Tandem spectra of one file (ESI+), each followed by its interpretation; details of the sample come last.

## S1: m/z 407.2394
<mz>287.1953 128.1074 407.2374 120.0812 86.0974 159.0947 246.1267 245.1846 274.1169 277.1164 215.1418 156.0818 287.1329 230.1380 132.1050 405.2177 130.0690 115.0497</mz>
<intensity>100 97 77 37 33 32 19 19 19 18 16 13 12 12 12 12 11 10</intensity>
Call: Fragments with one fitting formula: 128.1074 C7H14NO+, 120.0812 C8H10N+, 115.0497 C4H7N2O2+. Retention time: 3.2 min.

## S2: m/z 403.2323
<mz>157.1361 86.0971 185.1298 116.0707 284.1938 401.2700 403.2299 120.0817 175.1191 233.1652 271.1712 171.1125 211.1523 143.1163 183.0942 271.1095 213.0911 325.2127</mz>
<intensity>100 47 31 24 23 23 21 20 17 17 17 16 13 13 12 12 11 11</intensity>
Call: Fragments with one fitting formula: 120.0817 C8H10N+, 116.0707 C5H10NO2+, 86.0971 C5H12N+. Retention time: 3.2 min.

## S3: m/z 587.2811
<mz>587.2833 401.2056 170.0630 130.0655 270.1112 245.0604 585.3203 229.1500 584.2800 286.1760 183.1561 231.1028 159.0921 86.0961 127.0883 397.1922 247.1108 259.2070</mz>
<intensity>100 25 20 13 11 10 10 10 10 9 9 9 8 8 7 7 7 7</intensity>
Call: Fragments with one fitting formula: 159.0921 C10H11N2+, 130.0655 C9H8N+, 86.0961 C5H12N+. Retention time: 3.3 min.

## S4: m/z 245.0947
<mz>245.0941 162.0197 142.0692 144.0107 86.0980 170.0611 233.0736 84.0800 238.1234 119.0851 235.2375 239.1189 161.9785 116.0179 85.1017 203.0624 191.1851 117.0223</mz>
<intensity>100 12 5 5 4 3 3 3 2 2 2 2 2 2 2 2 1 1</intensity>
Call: Fragments with one fitting formula: 119.0851 C9H11+, 85.1017 C6H13+. Retention time: 3.3 min.

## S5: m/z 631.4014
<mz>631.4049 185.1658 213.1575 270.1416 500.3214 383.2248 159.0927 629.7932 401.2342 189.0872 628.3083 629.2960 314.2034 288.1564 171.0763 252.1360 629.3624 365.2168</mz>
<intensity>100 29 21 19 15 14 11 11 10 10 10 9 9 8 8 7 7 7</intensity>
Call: Ion formula probably C29H55N6O9+. Confidence 0.53. Retention time: 3.3 min.
Structure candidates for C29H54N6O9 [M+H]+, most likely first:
CC(C)CC(N)C(=O)NC(C(=O)NC(C(=O)NC(C(=O)NC(CO)C(=O)NC(CC(C)C)C(=O)O)C(C)C)C(C)O)C(C)C (0.16)
CC(C)CC(NC(=O)C(CC(C)C)NC(=O)C(NC(=O)C(CC(C)C)NC(=O)C(CO)NC(=O)C(N)CO)C(C)C)C(=O)O (0.04)
other (0.80)
Assigned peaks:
631.4049 C29H55N6O9+ precursor
383.2248 C13H31N6O7+
365.2168 C17H33O8+
314.2034 C10H28N5O6+
288.1564 C12H22N3O5+
270.1416 C7H20N5O6+
252.1360 C14H20O4+•
189.0872 C7H13N2O4+
185.1658 C10H21N2O+
171.0763 C7H11N2O3+
159.0927 C10H11N2+

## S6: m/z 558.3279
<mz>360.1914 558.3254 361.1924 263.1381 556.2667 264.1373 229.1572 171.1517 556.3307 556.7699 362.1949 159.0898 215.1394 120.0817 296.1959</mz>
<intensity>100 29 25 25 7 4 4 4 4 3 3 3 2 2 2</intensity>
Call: [M+H]+ of C29H43N5O6; probably CC(C)C(N)C(=O)NC(C(=O)N1CCCC1C(=O)N1CCCC1C(=O)NC(Cc1ccccc1)C(=O)O)C(C)C or a near isomer. Likely class: Polypeptides. Confidence 0.75. Retention time: 3.3 min.
Structure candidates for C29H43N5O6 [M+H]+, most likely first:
CC(C)C(N)C(=O)NC(C(=O)N1CCCC1C(=O)N1CCCC1C(=O)NC(Cc1ccccc1)C(=O)O)C(C)C (0.75)
other (0.25)
Assigned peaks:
558.3254 C29H44N5O6+ precursor
360.1914 C19H26N3O4+
263.1381 C12H17N5O2+•

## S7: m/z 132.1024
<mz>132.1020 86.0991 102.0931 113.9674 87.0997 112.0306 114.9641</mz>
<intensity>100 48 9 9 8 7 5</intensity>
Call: Ion formula probably C6H14NO2+. This scan alone may not settle the call. Retention time: 3.4 min.

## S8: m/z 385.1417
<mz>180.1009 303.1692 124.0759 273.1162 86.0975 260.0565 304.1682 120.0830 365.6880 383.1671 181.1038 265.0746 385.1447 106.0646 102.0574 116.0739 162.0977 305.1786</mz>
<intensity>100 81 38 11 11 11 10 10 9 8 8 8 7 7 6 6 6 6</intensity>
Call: Fragments with one fitting formula: 124.0759 C7H10NO+, 106.0646 C7H8N+. Retention time: 3.4 min.

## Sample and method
Species: Mus musculus
Acquired on: maXis
Method: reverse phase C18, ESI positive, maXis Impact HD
Antibiotics: none
Time: 11 months
Material: feces
Treatment: high-fat diet
Health: SI, NASH, obese
Strain: C57Bl/6
Extract: ethanol-water (9:1)
Study: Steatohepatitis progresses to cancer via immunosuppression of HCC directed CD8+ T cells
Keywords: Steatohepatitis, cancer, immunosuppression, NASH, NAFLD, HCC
